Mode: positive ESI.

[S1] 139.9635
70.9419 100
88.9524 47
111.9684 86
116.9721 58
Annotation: Reads as inorganic or metal-containing ion. Confidence 0.80.

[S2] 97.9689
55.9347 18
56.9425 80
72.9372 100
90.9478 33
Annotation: Reads as inorganic or metal-containing ion. Confidence 0.80.

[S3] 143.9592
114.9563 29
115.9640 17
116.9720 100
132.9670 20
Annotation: Reads as inorganic or metal-containing ion. Confidence 0.80.

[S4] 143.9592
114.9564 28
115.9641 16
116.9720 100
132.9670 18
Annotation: Reads as inorganic or metal-containing ion. Confidence 0.80.

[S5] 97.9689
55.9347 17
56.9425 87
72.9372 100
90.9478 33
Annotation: Reads as inorganic or metal-containing ion. Confidence 0.80.

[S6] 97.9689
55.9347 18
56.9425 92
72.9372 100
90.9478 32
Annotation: Reads as inorganic or metal-containing ion. Confidence 0.80.

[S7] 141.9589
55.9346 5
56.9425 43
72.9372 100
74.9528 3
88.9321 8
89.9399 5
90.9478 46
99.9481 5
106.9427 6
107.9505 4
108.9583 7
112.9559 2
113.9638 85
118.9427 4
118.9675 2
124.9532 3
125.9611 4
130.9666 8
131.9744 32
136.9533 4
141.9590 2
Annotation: Reads as inorganic or metal-containing ion. Confidence 0.80.

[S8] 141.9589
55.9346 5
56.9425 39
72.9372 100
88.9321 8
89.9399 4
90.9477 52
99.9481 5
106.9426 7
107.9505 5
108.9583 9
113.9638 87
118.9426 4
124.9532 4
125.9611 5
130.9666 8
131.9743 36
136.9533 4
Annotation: Reads as inorganic or metal-containing ion. Confidence 0.80.

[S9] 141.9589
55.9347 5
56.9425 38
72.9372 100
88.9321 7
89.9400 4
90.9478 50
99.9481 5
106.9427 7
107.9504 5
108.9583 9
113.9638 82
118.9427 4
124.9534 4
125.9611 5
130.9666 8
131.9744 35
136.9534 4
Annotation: Reads as inorganic or metal-containing ion. Confidence 0.80.

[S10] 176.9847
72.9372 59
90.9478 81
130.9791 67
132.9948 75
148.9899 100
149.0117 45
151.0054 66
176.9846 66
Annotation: Probably not a sample metabolite as such: iron adduct ion, FeC4H9O4+. Confidence 0.96.

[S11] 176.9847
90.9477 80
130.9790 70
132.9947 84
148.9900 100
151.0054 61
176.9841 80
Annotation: Probably not a sample metabolite as such: iron adduct ion, FeC4H9O4+. Confidence 0.78.

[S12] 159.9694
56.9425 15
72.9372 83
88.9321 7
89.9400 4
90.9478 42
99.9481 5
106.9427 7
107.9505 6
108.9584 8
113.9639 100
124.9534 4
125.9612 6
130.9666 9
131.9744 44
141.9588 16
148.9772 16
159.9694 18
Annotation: Reads as inorganic or metal-containing ion. Confidence 0.80.

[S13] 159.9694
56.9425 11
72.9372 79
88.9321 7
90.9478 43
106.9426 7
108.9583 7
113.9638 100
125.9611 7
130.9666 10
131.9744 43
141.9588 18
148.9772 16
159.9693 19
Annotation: Reads as inorganic or metal-containing ion. Confidence 0.80.

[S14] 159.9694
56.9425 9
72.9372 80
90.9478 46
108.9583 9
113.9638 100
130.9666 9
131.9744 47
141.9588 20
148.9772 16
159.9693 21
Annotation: Reads as inorganic or metal-containing ion. Confidence 0.80.

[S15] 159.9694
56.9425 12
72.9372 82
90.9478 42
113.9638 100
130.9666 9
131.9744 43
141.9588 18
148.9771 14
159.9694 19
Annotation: Reads as inorganic or metal-containing ion. Confidence 0.80.

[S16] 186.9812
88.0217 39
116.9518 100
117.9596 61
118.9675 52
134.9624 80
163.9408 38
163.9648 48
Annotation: Reads as inorganic or metal-containing ion. Confidence 0.80.

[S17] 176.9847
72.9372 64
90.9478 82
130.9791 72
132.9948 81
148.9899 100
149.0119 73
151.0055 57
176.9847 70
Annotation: Probably not a sample metabolite as such: iron adduct ion, FeC4H9O4+. Confidence 0.96.

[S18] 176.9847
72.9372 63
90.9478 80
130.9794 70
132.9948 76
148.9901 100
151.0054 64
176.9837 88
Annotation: Probably not a sample metabolite as such: iron adduct ion, FeC4H9O4+. Confidence 0.96.

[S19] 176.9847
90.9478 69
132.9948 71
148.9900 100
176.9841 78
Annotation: Probably not a sample metabolite as such: iron adduct ion, FeC4H9O4+. Confidence 0.90.
